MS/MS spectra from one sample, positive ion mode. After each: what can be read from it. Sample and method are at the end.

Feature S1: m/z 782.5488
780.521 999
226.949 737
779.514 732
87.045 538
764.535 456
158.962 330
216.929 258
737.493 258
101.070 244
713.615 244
Mass differences fit C2H7N to 737.493. Small ions: 101.070 C4H9N2O+. It comes off at 9.6 min.

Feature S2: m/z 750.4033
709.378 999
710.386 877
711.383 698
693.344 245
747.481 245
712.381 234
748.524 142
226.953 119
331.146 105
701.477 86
Ranked ion formulas (unconfirmed): C39H60NO13+, score 0.17; C37H61NNaO13+, score 0.13. It comes off at 9.7 min.

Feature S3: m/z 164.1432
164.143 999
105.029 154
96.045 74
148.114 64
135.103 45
Ion C11H18N+, likely [M+H]+ of C11H17N; structure open. It comes off at 7.9 min.

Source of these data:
Organism or sample type: Homo sapiens
MS platform: maXis
Sample metadata: material: feces
Title: Danone fermentation study
Tags: fecal, fermentation, fermented foods
